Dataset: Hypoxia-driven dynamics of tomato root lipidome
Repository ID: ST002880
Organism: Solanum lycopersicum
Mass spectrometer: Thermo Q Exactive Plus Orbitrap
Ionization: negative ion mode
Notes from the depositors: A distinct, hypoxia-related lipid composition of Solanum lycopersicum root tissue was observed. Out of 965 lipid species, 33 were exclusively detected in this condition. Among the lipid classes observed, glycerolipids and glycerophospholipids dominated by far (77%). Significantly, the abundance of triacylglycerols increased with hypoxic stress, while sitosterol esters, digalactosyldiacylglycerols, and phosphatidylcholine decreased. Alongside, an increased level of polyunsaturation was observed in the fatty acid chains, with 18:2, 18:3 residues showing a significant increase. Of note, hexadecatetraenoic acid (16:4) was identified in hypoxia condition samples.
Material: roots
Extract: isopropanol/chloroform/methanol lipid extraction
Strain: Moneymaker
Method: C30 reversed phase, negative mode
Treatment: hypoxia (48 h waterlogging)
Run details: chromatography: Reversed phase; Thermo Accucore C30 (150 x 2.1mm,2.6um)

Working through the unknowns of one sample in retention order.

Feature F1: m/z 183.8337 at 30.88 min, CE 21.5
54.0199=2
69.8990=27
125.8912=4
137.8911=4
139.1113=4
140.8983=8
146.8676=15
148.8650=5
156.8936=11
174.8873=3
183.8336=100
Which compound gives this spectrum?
Reads as inorganic or metal-containing ion. Estimated probability 0.80.

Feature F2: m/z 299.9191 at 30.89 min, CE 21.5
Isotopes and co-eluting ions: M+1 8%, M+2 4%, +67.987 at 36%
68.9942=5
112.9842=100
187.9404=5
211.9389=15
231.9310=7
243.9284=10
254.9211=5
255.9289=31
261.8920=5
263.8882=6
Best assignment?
Reads as inorganic or metal-containing ion. Estimated probability 0.80.

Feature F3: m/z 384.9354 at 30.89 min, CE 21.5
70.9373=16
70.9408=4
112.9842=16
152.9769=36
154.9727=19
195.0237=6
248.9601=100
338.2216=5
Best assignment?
Reads as inorganic or metal-containing ion. Estimated probability 0.80. The spectrum may be mixed.

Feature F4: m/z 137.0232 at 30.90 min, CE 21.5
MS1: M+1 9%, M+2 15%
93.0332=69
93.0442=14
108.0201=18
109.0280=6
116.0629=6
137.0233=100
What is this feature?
Mass differences fit CO2 to 93.0332. No formula scored well. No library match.

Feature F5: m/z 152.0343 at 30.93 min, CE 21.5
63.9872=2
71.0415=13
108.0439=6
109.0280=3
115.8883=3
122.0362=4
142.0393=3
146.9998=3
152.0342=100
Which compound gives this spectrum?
Mass differences fit HNCO to 109.0280, CO2 to 108.0439. No formula scored well. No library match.

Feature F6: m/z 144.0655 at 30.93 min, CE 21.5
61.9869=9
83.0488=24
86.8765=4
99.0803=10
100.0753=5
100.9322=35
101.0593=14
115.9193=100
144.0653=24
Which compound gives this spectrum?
Reads as inorganic or metal-containing ion. Estimated probability 0.80.

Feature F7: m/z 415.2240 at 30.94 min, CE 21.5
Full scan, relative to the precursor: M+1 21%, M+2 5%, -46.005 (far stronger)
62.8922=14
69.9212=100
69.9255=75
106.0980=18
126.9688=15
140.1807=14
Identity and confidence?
Best ion formula, uncertain: C23H31N2O5-. This ion alone may not settle the call. Much of the strong signal is not assigned to this ion.

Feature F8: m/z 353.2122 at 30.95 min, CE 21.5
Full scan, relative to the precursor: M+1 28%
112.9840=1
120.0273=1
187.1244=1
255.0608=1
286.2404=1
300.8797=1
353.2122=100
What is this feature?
Best ion formula, uncertain: C23H29O3-. This scan alone may not settle the call.

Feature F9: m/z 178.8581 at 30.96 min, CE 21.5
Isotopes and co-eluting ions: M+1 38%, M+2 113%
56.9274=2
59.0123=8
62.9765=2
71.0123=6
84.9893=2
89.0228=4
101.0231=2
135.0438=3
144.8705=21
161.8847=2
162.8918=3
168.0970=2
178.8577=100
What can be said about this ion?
Reads as inorganic or metal-containing ion. This scan alone may not settle the call. Estimated probability 0.78.

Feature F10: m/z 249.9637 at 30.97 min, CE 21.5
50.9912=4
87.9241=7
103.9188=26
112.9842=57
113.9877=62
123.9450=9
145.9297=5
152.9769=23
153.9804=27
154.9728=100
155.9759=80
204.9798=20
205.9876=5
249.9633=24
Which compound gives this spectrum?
Reads as inorganic or metal-containing ion. Estimated probability 0.80. The spectrum may be mixed.

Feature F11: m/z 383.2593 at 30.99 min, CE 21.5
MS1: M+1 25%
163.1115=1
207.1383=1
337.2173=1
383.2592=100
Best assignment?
Likely formula C25H36O3 ([M-H]-, ion C25H35O3-). Likely class: Benzene and substituted derivatives. Estimated probability 0.99.
Peaks:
383.2592 C25H35O3- precursor
337.2173 C23H29O2-
207.1383 C13H19O2-

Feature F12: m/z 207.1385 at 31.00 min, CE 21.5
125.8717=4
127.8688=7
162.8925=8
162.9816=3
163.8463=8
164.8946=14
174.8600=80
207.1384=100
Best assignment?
Reads as inorganic or metal-containing ion. Estimated probability 0.80. The spectrum may be mixed.

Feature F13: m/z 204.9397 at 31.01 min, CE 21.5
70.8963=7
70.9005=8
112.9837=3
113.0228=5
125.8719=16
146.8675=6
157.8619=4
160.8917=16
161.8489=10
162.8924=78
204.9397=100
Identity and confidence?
Reads as inorganic or metal-containing ion. Estimated probability 0.80.

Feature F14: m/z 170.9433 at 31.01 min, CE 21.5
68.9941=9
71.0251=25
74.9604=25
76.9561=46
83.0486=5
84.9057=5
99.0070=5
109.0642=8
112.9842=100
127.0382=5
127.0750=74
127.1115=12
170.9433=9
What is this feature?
Reads as inorganic or metal-containing ion. Estimated probability 0.80. The spectrum may be mixed.

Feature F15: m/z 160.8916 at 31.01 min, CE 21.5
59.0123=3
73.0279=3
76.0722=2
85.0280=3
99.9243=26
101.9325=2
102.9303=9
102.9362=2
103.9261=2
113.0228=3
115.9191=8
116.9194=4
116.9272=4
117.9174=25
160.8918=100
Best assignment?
Reads as inorganic or metal-containing ion. Estimated probability 0.80. The spectrum may be mixed.

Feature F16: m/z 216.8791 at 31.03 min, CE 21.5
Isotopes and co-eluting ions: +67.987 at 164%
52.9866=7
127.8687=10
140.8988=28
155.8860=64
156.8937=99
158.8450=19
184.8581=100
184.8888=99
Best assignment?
Reads as inorganic or metal-containing ion. Estimated probability 0.80.

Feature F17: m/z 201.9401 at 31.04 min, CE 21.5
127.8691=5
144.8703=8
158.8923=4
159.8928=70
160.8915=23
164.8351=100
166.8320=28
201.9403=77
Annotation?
Reads as inorganic or metal-containing ion. Estimated probability 0.80. The spectrum may be mixed.

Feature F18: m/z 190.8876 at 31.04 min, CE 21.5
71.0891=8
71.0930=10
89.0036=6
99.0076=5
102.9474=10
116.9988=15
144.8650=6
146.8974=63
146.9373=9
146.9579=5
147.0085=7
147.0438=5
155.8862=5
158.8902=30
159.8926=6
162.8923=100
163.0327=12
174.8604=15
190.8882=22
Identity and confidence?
Reads as inorganic or metal-containing ion. Estimated probability 0.80. The spectrum may be mixed.

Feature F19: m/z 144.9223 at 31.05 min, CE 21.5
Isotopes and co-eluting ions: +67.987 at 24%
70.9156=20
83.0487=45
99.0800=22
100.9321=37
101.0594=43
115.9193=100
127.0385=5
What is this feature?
Reads as inorganic or metal-containing ion. Estimated probability 0.80.

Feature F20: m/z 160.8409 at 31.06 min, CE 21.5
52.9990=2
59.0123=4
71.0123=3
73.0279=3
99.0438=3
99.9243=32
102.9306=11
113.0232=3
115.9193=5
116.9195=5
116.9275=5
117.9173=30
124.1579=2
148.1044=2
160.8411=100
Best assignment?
Reads as inorganic or metal-containing ion. Estimated probability 0.80. The spectrum may be mixed.

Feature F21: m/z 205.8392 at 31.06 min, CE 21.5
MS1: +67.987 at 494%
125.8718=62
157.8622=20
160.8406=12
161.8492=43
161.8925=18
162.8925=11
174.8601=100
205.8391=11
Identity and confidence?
Reads as inorganic or metal-containing ion. Estimated probability 0.80.

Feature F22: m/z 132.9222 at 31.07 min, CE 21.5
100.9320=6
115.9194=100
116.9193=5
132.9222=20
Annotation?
Reads as inorganic or metal-containing ion. This scan alone may not settle the call. Estimated probability 0.78.
